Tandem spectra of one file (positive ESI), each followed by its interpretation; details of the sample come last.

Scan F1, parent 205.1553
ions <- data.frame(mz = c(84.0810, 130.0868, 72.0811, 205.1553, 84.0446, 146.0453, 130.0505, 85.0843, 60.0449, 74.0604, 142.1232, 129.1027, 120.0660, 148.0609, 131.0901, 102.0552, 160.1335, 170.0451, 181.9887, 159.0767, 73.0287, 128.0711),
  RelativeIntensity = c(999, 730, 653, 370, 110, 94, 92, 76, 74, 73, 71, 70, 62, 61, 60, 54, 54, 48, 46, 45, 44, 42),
  ann = c("C5H10N+", "C6H12NO2+", "C4H10N+", "C9H21N2O3+ (precursor)", "C4H6NO+", NA, NA, NA, "C2H6NO+", "C3H8NO+", "C8H16NO+", "C6H13N2O+", "C4H10NO3+", NA, NA, "C4H8NO2+", "C8H18NO2+", NA, NA, NA, "C3H5O2+", "C6H10NO2+"))
Call: Ion C9H21N2O3+, likely [M+H]+ of C9H20N2O3; structure open. Likely class: Carboxylic acids and derivatives. Retention 16 s.
Possible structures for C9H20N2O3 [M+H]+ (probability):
- CC(CO)NC(CCCCN)C(=O)O 0.20
- 6-amino-2-(2-hydroxypropylamino)hexanoic acid, CC(O)CNC(CCCCN)C(=O)O 0.07
- 2-amino-6-(1-hydroxypropan-2-ylamino)hexanoic acid, CC(CO)NCCCCC(N)C(=O)O 0.05
- other 0.68

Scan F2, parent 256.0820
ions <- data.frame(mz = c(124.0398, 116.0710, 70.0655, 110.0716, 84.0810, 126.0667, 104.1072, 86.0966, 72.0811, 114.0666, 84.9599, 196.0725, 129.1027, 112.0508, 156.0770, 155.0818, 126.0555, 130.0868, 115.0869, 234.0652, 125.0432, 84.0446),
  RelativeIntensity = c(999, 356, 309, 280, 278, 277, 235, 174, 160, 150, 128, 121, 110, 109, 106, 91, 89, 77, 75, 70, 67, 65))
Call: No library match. Formula candidates: C11H14NO6+ (53% of fragment height). Losses from the precursor: C5H8O4 to 124.0398. Small ions: 130.0868 C6H12NO2+, 126.0667 C5H8N3O+, 126.0555 C6H8NO2+, 124.0398 C6H6NO2+, 116.0710 C5H10NO2+, 114.0666 C4H8N3O+, 112.0508 C4H6N3O+, 110.0716 C5H8N3+, 86.0966 C5H12N+, 84.0810 C5H10N+, 84.0446 C4H6NO+, 72.0811 C4H10N+, 70.0655 C4H8N+. Retention 21 s.

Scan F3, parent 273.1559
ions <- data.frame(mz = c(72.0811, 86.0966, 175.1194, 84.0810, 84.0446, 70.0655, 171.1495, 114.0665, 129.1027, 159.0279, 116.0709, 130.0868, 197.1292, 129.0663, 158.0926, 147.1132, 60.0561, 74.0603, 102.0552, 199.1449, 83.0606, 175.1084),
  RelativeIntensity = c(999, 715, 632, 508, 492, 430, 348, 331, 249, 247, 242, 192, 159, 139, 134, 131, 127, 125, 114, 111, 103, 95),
  ann = c("C4H10N+", "C5H12N+", "C6H15N4O2+", "C5H10N+", "C4H6NO+", "C4H8N+", "C9H19N2O+", "C4H8N3O+", "C6H13N2O+", "C4H5N3O4+•", "C5H10NO2+", "C6H12NO2+", "C10H17N2O2+", "C5H9N2O2+", "C6H12N3O2+", "C6H15N2O2+", NA, "C3H8NO+", "C4H8NO2+", "C10H19N2O2+", "C4H7N2+", "C7H15N2O3+"))
Call: Best ion formula, uncertain: C11H21N4O4+. Retention 24 s.

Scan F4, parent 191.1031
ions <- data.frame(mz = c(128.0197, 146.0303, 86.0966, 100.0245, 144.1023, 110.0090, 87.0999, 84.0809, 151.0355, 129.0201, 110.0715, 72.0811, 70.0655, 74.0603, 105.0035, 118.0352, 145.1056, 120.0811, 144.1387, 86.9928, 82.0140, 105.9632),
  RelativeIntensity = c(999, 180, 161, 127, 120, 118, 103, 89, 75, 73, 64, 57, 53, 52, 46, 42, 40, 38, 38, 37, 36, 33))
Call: Best ion formula, uncertain: C7H15N2O4+. Some main peaks are unassigned, so the spectrum may be mixed. Retention 25 s.

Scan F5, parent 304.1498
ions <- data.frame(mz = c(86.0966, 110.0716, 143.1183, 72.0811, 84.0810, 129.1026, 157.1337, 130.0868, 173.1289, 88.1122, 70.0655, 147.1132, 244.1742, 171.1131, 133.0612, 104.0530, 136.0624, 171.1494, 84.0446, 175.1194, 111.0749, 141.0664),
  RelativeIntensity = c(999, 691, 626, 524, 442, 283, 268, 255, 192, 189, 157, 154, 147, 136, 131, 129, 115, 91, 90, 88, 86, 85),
  ann = c("C5H12N+", "C5H8N3+", "C7H15N2O+", "C4H10N+", "C5H10N+", "C6H13N2O+", "C8H17N2O+", "C6H12NO2+", "C8H17N2O2+", "C5H14N+", "C4H8N+", "C6H15N2O2+", NA, "C8H15N2O2+", "C4H9N2O3+", NA, NA, "C9H19N2O+", "C4H6NO+", NA, NA, "C6H9N2O2+"))
Call: Ion C12H22N3O6+, likely [M+H]+ of C12H21N3O6; structure open. Retention 28 s.

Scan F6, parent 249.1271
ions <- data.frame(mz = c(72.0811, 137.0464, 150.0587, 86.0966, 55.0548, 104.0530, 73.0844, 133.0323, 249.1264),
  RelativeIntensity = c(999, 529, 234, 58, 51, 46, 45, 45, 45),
  ann = c("C4H10N+", NA, "C5H12NO2S+", "C5H12N+", "C4H7+", "C4H10NS+", NA, "C5H9O2S+", "C10H21N2O3S+ (precursor)"))
Call: Likely CSCCC(NC(=O)C(N)C(C)C)C(=O)O or a close isomer (C10H20N2O3S, [M+H]+). Likely class: Carboxylic acids and derivatives. Retention 33 s.
Possible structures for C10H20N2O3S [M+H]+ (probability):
- CSCCC(NC(=O)C(N)C(C)C)C(=O)O 0.76
- other 0.24

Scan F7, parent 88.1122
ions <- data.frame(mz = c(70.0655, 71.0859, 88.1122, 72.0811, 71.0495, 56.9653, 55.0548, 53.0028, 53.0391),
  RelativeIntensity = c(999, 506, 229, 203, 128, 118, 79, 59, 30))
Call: Best ion formula, uncertain: C5H14N+. The call may need more than this one scan. Retention 39 s.

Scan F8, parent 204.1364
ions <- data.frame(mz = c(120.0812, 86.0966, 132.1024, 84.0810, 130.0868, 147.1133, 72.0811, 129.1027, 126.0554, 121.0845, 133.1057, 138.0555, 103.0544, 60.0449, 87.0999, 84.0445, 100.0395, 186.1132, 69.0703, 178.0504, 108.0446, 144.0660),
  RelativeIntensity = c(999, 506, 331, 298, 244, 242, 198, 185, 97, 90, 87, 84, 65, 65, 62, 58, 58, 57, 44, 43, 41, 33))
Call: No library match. No confident formula. Small ions: 147.1133 C6H15N2O2+, 132.1024 C6H14NO2+, 130.0868 C6H12NO2+, 129.1027 C6H13N2O+, 86.0966 C5H12N+, 84.0810 C5H10N+, 84.0445 C4H6NO+, 72.0811 C4H10N+, 60.0449 C2H6NO+. Retention 49 s.

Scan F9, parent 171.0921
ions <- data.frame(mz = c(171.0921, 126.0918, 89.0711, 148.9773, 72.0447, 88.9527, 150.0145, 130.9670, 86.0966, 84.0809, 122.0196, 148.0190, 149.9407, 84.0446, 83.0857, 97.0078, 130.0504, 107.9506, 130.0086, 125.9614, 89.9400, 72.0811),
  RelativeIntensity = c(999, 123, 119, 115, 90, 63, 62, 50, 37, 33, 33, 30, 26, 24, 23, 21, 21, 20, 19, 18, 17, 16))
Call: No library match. No confident formula. Small ions: 83.0857 C6H11+. Retention 92 s.

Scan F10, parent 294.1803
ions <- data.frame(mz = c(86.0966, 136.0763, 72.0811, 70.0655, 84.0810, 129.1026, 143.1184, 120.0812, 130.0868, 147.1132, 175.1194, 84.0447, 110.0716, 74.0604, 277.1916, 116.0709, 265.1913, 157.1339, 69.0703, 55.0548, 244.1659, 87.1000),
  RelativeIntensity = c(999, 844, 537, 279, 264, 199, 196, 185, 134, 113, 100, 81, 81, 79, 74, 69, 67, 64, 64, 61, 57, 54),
  ann = c("C5H12N+", "C8H10NO+", "C4H10N+", "C4H8N+", "C5H10N+", "C6H13N2O+", "C7H15N2O+", "C8H10N+", "C6H12NO2+", "C6H15N2O2+", NA, "C4H6NO+", "C5H8N3+", "C3H8NO+", NA, "C5H10NO2+", NA, "C8H17N2O+", "C5H9+", "C4H7+", "C11H22N3O3+", NA))
Call: Ion C15H24N3O3+, likely [M+H]+ of C15H23N3O3; structure open. Retention 109 s.

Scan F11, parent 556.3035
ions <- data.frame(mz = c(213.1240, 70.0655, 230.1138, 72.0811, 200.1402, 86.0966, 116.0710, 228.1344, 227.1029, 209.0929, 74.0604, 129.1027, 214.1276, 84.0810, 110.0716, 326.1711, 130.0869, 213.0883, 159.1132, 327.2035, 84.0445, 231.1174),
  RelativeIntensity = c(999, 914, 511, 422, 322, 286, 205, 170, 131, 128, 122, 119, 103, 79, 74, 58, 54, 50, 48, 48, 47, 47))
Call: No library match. No confident formula. Small ions: 130.0869 C6H12NO2+, 129.1027 C6H13N2O+, 116.0710 C5H10NO2+, 110.0716 C5H8N3+, 86.0966 C5H12N+, 84.0810 C5H10N+, 74.0604 C3H8NO+, 72.0811 C4H10N+, 70.0655 C4H8N+. Retention 110 s.

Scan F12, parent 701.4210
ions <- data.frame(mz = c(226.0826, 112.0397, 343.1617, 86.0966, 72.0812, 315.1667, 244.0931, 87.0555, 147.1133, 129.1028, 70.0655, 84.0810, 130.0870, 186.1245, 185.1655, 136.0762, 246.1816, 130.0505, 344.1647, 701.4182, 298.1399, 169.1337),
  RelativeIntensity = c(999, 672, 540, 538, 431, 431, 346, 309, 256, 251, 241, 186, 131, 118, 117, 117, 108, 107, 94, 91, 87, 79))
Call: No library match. No confident formula. Small ions: 147.1133 C6H15N2O2+, 136.0762 C8H10NO+, 130.0870 C6H12NO2+, 130.0505 C5H8NO3+, 129.1028 C6H13N2O+, 112.0397 C5H6NO2+, 87.0555 C3H7N2O+, 86.0966 C5H12N+, 84.0810 C5H10N+, 72.0812 C4H10N+, 70.0655 C4H8N+. Retention 120 s.

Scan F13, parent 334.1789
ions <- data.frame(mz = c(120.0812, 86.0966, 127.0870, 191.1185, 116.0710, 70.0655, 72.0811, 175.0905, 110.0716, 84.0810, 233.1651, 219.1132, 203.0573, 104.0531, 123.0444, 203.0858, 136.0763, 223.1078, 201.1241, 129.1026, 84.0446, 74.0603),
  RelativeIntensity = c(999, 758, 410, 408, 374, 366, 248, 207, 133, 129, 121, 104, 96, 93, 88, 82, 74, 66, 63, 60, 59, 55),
  ann = c("C8H10N+", "C5H12N+", "C6H11N2O+", "C11H15N2O+", "C5H10NO2+", "C4H8N+", "C4H10N+", "C7H15N2OS+", "C5H8N3+", "C5H10N+", "C14H21N2O+", "C12H15N2O2+", NA, "C4H10NS+", "C7H7O2+", "C8H15N2O2S+", "C8H10NO+", "C11H15N2O3+", "C9H17N2O3+", "C6H13N2O+", "C4H6NO+", "C3H8NO+"))
Call: Best ion formula, uncertain: C14H28N3O4S+. Retention 120 s.
Possible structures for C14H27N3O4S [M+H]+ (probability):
- Ala-Met-Ile, CCC(C)C(NC(=O)C(CCSC)NC(=O)C(C)N)C(=O)O 0.41
- other 0.59

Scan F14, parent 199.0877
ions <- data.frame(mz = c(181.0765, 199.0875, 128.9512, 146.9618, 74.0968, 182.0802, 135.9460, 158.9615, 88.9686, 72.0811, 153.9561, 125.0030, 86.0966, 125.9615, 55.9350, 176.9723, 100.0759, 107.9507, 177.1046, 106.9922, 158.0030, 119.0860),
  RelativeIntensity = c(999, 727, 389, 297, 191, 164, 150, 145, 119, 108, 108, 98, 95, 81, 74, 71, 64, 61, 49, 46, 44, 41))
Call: Ion C12H11N2O+, likely [M+H]+ of C12H10N2O; structure open. Retention 122 s.

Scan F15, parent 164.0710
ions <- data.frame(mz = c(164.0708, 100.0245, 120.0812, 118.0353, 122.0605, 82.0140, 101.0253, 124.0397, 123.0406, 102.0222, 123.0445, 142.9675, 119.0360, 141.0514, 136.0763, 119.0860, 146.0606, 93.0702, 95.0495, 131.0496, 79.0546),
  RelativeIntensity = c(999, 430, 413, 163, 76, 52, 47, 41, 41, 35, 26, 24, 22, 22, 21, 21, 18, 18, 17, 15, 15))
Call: Ion formula C9H10NO2+; adduct and structure open. Retention 131 s.

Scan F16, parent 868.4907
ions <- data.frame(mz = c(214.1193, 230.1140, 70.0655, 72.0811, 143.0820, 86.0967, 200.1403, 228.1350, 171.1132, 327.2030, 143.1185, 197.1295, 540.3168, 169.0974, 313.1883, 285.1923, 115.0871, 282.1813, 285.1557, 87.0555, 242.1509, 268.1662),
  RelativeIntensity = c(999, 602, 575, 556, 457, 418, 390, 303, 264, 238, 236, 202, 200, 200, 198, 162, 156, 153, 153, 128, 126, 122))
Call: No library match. No confident formula. Small ions: 171.1132 C8H15N2O2+, 143.1185 C7H15N2O+, 143.0820 C6H11N2O2+, 115.0871 C5H11N2O+, 87.0555 C3H7N2O+, 86.0967 C5H12N+, 72.0811 C4H10N+, 70.0655 C4H8N+. Retention 135 s.

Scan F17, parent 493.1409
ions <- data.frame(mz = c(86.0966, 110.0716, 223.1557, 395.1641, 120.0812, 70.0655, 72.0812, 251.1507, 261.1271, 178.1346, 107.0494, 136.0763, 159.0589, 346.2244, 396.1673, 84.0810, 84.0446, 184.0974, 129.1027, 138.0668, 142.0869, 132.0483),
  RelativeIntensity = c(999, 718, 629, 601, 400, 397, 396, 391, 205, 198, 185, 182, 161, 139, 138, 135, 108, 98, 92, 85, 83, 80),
  ann = c("C5H12N+", NA, NA, "C19H27N2O5S+", "C8H10N+", "C4H8N+", "C4H10N+", "C11H23O6+", NA, NA, "C7H7O+", "C8H10NO+", "C6H11N2OS+", NA, NA, "C5H10N+", "C4H6NO+", "C9H14NO3+", "C6H13N2O+", NA, "C7H12NO2+", "C5H10NOS+"))
Call: Ion C19H30N2O9PS+, likely [M+H]+ of C19H29N2O9PS; structure open. Likely class: Carboxylic acids and derivatives. This scan alone may not settle the call. Retention 140 s.
Possible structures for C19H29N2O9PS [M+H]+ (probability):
- CC(C)(COP(=O)(O)O)C(O)C(=O)NCCC(=O)NCCSC(=O)Cc1ccc(O)cc1 (in silico) 0.15
- other 0.85

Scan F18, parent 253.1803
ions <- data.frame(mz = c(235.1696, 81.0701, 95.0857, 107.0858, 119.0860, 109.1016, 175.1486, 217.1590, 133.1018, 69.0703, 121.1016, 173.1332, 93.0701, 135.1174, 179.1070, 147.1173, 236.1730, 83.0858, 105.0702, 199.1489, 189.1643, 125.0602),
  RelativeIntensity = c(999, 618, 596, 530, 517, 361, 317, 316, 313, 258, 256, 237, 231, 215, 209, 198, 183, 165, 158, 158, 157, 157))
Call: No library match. No confident formula. Losses from the precursor: H2O to 235.1696, 2 H2O to 217.1590, 3 H2O to 199.1489, CH2O2 + H2O to 189.1643. Small ions: 147.1173 C11H15+, 135.1174 C10H15+, 133.1018 C10H13+, 125.0602 C7H9O2+, 121.1016 C9H13+, 119.0860 C9H11+, 109.1016 C8H13+, 107.0858 C8H11+, 105.0702 C8H9+, 95.0857 C7H11+, 93.0701 C7H9+, 83.0858 C6H11+, 81.0701 C6H9+, 69.0703 C5H9+. Retention 148 s.

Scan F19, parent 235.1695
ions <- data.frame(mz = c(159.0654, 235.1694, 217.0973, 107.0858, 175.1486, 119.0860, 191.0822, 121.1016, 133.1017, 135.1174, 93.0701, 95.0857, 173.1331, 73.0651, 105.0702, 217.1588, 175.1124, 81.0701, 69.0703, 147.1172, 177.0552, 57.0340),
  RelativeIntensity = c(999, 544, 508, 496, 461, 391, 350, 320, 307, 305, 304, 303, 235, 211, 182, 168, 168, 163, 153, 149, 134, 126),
  ann = c(NA, "C15H23O2+ (precursor)", NA, "C8H11+", "C13H19+", "C9H11+", NA, "C9H13+", "C10H13+", "C10H15+", "C7H9+", "C7H11+", "C13H17+", "C4H9O+", "C8H9+", "C15H21O+", "C12H15O+", "C6H9+", "C5H9+", "C11H15+", NA, "C3H5O+"))
Call: Ion formula C15H23O2+; adduct and structure open. Retention 149 s.

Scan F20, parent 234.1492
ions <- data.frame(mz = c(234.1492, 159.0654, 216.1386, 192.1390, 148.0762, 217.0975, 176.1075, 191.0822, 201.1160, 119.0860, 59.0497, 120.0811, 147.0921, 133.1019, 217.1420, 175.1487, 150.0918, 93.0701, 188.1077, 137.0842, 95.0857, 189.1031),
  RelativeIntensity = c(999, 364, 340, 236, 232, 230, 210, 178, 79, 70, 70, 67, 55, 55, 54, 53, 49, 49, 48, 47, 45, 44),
  ann = c("C14H20NO2+ (precursor)", NA, "C14H18NO+", "C12H18NO+", "C9H10NO+", NA, "C11H14NO+", NA, "C13H15NO+•", "C9H11+", "C3H7O+", "C8H10N+", NA, "C10H13+", NA, "C13H19+", "C9H12NO+", "C7H9+", "C12H14NO+", "C8H11NO+•", "C7H11+", NA))
Call: Ion formula C14H20NO2+; adduct and structure open. This scan alone may not settle the call. Retention 152 s.

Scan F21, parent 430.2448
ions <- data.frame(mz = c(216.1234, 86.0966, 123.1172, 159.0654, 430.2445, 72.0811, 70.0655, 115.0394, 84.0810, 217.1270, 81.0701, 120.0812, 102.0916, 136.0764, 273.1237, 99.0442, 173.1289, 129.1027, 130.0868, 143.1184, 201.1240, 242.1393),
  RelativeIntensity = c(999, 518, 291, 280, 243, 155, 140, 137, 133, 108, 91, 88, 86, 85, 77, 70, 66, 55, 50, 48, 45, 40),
  ann = c("C10H18NO4+", "C5H12N+", "C9H15+", "C7H11O4+", "C21H36NO8+ (precursor)", "C4H10N+", "C4H8N+", "C5H7O3+", "C5H10N+", NA, "C6H9+", "C8H10N+", "C5H12NO+", "C8H10NO+", NA, "C5H7O2+", NA, NA, "C6H12NO2+", NA, NA, "C12H20NO4+"))
Call: Best ion formula, uncertain: C21H36NO8+. Retention 153 s.
Possible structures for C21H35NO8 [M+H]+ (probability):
- CC1(C)CC(OC(=O)CCCC(=O)O)CC(C)(C)N1CCOC(=O)CCCC(=O)O (in silico) 0.14
- other 0.86

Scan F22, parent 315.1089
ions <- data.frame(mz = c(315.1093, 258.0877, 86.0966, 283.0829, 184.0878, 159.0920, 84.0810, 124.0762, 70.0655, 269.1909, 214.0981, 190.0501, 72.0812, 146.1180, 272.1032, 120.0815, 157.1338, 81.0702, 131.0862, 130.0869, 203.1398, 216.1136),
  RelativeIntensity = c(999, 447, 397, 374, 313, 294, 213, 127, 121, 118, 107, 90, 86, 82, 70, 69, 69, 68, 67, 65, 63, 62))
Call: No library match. Formula candidates: C15H15N4O4+ (85% of fragment height). Top candidate: [M+H]+ of C15H14N4O4. Assuming C15H15N4O4+: main product ions: 283.0829 C14H11N4O3+, 272.1032 C14H14N3O3+, 258.0877 C13H12N3O3+, 216.1136 C12H14N3O+, 214.0981 C12H12N3O+, 190.0501 C10H8NO3+, 184.0878 C11H10N3+, 159.0920 C10H11N2+, 131.0862 C10H11+, 124.0762 C7H10NO+, 120.0815 C8H10N+, 84.0810 C5H10N+, 81.0702 C6H9+, 70.0655 C4H8N+. Losses from the precursor: CH4O to 283.0829, HNCO to 272.1032. Retention 157 s.

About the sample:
Sample origin: Mus musculus
Mass spectrometer: Q-Exactive
Material: feces
Genotype: Apoe knockout
Dataset: ApoEKO IHC mousegut
Repository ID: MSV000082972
